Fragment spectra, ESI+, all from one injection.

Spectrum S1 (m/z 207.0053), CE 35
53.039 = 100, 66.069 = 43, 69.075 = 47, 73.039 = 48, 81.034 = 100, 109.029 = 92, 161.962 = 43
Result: Best ion formula, uncertain: C6H8O6P+. Estimated probability 0.87. RT 6.5 min.
Assigned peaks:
53.039: C4H5+
81.034: C5H5O+
109.029: C6H5O2+
Chance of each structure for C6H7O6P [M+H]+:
0.42 4-(phosphooxymethyl)-2-furancarboxaldehyde, O=Cc1cc(COP(=O)(O)O)co1
0.58 none of these

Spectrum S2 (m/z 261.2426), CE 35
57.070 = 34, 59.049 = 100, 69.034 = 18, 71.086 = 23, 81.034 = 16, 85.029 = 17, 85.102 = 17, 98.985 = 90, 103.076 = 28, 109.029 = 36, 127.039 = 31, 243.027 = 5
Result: [M+H]+ of C15H32O3; a weak lead is 1-[2-(2-methoxyethoxy)ethoxy]decane, CCCCCCCCCCOCCOCCOC or something close to it. Likely class: Organooxygen compounds. Estimated probability 0.62. RT 6.5 min.
Assigned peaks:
57.070: C4H9+
59.049: C3H7O+
69.034: C4H5O+
71.086: C5H11+
85.102: C6H13+
103.076: C5H11O2+
Chance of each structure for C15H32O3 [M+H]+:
0.62 1-[2-(2-methoxyethoxy)ethoxy]decane, CCCCCCCCCCOCCOCCOC
0.38 none of these

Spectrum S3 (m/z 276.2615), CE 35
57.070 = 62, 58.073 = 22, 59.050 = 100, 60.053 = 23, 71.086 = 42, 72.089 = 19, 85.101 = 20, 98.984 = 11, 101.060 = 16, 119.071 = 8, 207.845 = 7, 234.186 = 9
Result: Ion C16H35O3+, likely [M+H]+ of C16H34O3; structure open. What was isolated is the M+1 isotope of that ion. Estimated probability 0.92. RT 6.5 min.

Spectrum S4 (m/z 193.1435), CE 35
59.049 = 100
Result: Ion C9H21O4+, likely [M+H]+ of C9H20O4; structure open. Estimated probability 0.75. RT 6.5 min.
Assigned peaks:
59.049: C3H7O+
Chance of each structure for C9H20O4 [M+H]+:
0.13 3-[3-(3-hydroxypropoxy)propoxy]propan-1-ol, OCCCOCCCOCCCO
0.07 CC(CO)OCCCOCCCO (in silico)
0.04 CCOCCC(OCC)OCCO (in silico)
0.76 none of these

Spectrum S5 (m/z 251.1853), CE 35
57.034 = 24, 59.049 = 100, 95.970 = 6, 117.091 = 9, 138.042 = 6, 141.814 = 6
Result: [M+H]+ of C12H26O5; a weak lead is Tetrapropylene glycol, CC(O)COC(C)COC(C)COC(C)CO or something close to it. Estimated probability 0.51. RT 6.5 min.
Assigned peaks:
57.034: C3H5O+
59.049: C3H7O+
117.091: C6H13O2+
Chance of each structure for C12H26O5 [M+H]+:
0.38 Tetrapropylene glycol, CC(O)COC(C)COC(C)COC(C)CO
0.07 CC(O)COCC(C)OC(C)COCC(C)O
0.06 1-[2-[2-(2-hydroxypropoxy)propoxy]propoxy]propan-2-ol, CC(O)COCC(C)OCC(C)OCC(C)O
0.04 3-[3-[3-(3-hydroxypropoxy)propoxy]propoxy]propan-1-ol, OCCCOCCCOCCCOCCCO
0.45 none of these

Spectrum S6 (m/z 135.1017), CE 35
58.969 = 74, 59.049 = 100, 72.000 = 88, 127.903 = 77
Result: Ion C6H15O3+, likely [M+H]+ of C6H14O3; structure open. RT 6.5 min.

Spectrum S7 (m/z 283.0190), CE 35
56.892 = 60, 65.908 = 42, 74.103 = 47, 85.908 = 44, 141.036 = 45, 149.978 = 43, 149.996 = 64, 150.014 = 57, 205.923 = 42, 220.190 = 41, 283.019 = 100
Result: Composition C6H13NaO9P+; not identified further. A better scan would help confirm this. Some main peaks are unassigned, so the spectrum may be mixed. RT 6.5 min.

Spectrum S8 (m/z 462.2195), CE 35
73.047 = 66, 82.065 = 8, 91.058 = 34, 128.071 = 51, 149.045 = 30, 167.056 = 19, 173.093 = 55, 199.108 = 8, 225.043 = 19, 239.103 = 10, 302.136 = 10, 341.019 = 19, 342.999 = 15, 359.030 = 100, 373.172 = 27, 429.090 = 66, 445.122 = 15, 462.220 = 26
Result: Reads as siloxane background ion. Estimated probability 0.95. The spectrum may be mixed. RT 6.5 min.

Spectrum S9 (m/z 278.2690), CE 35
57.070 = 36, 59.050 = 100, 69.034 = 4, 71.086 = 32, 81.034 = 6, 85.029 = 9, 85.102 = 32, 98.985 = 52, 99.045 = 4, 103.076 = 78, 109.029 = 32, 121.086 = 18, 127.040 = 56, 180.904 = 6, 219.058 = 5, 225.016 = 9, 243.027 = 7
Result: [M+NH4]+ of C15H32O3; a weak lead is 1-[2-(2-methoxyethoxy)ethoxy]decane, CCCCCCCCCCOCCOCCOC or something close to it. Estimated probability 0.63. RT 6.5 min.
Assigned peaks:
57.070: C4H9+
59.050: C3H7O+
69.034: C4H5O+
71.086: C5H11+
85.102: C6H13+
103.076: C5H11O2+
121.086: C5H13O3+
Chance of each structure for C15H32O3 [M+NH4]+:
0.63 1-[2-(2-methoxyethoxy)ethoxy]decane, CCCCCCCCCCOCCOCCOC
0.37 none of these

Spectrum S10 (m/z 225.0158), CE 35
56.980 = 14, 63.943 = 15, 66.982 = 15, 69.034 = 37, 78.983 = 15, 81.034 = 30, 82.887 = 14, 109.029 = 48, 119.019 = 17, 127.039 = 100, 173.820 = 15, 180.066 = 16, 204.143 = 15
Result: Best ion formula, uncertain: C6H10O7P+. Estimated probability 0.79. RT 6.5 min.
Assigned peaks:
69.034: C4H5O+
81.034: C5H5O+
109.029: C6H5O2+
127.039: C6H7O3+
Chance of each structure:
0.27 Glucose 6-phosphate, O=CC(O)C(O)C(O)C(O)COP(=O)(O)O as [M+H-2H2O]+
0.05 O=C1C=CC(C(O)COP(=O)(O)O)O1 as [M+H]+
0.05 (2-oxo-2-phosphonooxyethyl) 2-methylprop-2-enoate, C=C(C)C(=O)OCC(=O)OP(=O)(O)O as [M+H]+
0.63 none of these

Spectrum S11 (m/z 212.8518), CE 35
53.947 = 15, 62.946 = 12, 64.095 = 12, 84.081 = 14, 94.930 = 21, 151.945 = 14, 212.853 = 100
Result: Reads as inorganic or metal-containing ion. Estimated probability 0.65. RT 6.5 min.

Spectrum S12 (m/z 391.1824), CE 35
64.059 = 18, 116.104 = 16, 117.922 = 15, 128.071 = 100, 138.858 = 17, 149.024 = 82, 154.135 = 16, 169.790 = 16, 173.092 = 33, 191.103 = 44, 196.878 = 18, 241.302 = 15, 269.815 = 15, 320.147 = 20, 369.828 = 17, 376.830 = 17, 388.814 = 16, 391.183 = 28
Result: Ion C15H27N4O8+, likely [M+H]+ of C15H26N4O8; structure open. Estimated probability 0.79. RT 6.6 min.
Assigned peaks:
128.071: C6H10NO2+
149.024: C8H5O3+
154.135: C8H16N3+
173.092: C7H13N2O3+
191.103: C7H15N2O4+
320.147: C12H22N3O7+
391.183: precursor
Chance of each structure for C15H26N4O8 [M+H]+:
0.46 alanyl-gamma-glutamyl-meso-diaminopimelic acid, CC(N)C(=O)NC(CCC(=O)NC(CCCC(N)C(=O)O)C(=O)O)C(=O)O
0.04 CC(N)C(=O)NC(CCC(=O)O)C(=O)NC(CCCC(N)C(=O)O)C(=O)O
0.50 none of these

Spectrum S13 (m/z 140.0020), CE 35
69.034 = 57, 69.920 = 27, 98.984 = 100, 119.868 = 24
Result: Reads as inorganic or metal-containing ion. Estimated probability 0.65. RT 6.6 min.

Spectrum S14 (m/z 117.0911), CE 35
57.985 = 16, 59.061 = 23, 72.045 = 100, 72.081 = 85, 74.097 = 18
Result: Best ion formula, uncertain: C6H13O2+. May be an in-source fragment. Some main peaks are unassigned, so the spectrum may be mixed. RT 6.6 min.

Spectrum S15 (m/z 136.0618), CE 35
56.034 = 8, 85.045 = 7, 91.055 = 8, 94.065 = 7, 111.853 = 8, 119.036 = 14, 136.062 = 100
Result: Composition C5H6N5+; not identified further. RT 6.6 min.

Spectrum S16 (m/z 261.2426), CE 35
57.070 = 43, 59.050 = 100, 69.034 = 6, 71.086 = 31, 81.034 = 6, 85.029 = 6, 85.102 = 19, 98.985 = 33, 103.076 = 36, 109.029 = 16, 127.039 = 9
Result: [M+H]+ of C15H32O3; a weak lead is 1-[2-(2-methoxyethoxy)ethoxy]decane, CCCCCCCCCCOCCOCCOC or something close to it. Estimated probability 0.63. RT 6.6 min.
Assigned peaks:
57.070: C4H9+
59.050: C3H7O+
69.034: C4H5O+
71.086: C5H11+
85.102: C6H13+
103.076: C5H11O2+
Chance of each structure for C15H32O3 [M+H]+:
0.63 1-[2-(2-methoxyethoxy)ethoxy]decane, CCCCCCCCCCOCCOCCOC
0.37 none of these

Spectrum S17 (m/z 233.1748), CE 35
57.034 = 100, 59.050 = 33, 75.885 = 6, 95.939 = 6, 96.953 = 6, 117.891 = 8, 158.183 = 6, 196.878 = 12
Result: Composition C12H25O4+; not identified further. A better scan would help confirm this. Estimated probability 0.97. RT 6.6 min.
Assigned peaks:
57.034: C3H5O+
59.050: C3H7O+

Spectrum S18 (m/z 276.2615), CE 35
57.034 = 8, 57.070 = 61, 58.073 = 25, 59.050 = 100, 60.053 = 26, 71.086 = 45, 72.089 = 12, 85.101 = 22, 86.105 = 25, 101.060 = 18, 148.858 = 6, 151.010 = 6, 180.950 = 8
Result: Ion C16H35O3+, likely [M+H]+ of C16H34O3; structure open. What was isolated is the M+1 isotope of that ion. Estimated probability 0.92. RT 6.6 min.

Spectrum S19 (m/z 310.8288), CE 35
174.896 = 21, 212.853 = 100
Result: Reads as inorganic or metal-containing ion. A better scan would help confirm this. Estimated probability 0.78. RT 6.6 min.

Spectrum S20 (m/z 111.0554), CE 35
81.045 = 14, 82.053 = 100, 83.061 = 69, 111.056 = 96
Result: Likely Imidazole-4-acetaldehyde, O=CCc1c[nH]cn1 (C5H6N2O, [M+H]+). Likely class: Azoles. Estimated probability 0.82. RT 6.6 min.
Assigned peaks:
81.045: C4H5N2+
83.061: C4H7N2+
111.056: precursor
Chance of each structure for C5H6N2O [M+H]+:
0.82 Imidazole-4-acetaldehyde, O=CCc1c[nH]cn1
0.18 none of these

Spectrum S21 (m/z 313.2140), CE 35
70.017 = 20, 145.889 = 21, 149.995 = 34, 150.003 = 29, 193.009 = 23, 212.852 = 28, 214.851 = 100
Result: Composition C16H34KO3+; not identified further. Another ion of the same compound would help confirm this. Some main peaks are unassigned, so the spectrum may be mixed. The spectrum may be mixed. RT 6.6 min.

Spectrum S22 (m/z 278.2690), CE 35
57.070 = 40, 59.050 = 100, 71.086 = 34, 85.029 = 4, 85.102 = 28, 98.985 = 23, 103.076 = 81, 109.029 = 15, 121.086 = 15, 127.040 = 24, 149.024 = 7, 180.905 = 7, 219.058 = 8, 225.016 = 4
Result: [M+NH4]+ of C15H32O3; a weak lead is 1-[2-(2-methoxyethoxy)ethoxy]decane, CCCCCCCCCCOCCOCCOC or something close to it. Likely class: Organooxygen compounds. Estimated probability 0.50. RT 6.6 min.
Assigned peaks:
57.070: C4H9+
59.050: C3H7O+
71.086: C5H11+
85.102: C6H13+
103.076: C5H11O2+
121.086: C5H13O3+
Chance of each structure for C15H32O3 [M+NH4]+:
0.50 1-[2-(2-methoxyethoxy)ethoxy]decane, CCCCCCCCCCOCCOCCOC
0.04 2-(1-decoxypropan-2-yloxy)ethanol, CCCCCCCCCCOCC(C)OCCO
0.46 none of these

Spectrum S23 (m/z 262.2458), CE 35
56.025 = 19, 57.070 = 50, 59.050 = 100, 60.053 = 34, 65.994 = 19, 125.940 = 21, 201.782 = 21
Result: [M+H]+ of C15H32O3; a weak lead is 1-[2-(2-methoxyethoxy)ethoxy]decane, CCCCCCCCCCOCCOCCOC or something close to it. What was isolated is the M+1 isotope of that ion. Estimated probability 0.57. RT 6.6 min.

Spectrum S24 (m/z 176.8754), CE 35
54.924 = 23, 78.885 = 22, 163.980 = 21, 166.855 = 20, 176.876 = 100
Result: Reads as inorganic or metal-containing ion. Estimated probability 0.65. RT 6.6 min.

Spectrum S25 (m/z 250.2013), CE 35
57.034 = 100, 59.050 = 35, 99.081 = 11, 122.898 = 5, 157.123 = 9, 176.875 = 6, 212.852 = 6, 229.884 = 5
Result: Best ion formula, uncertain: C12H28NO4+. Estimated probability 0.67. RT 6.6 min.
Assigned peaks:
57.034: C3H5O+
59.050: C3H7O+
99.081: C6H11O+
157.123: C9H17O2+
Chance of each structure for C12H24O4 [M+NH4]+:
0.31 C=CCOCC(C)OCC(C)OCC(C)O
0.05 2-[2-(2-prop-2-enoxypropoxy)propoxy]propan-1-ol, C=CCOC(C)COC(C)COC(C)CO
0.64 none of these

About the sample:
Source: Vibrio cholerae
Acquired on: Thermo Fusion Orbitrap
Material: bacterial cells
Method: hilic pos
Strain: N16961 background
Data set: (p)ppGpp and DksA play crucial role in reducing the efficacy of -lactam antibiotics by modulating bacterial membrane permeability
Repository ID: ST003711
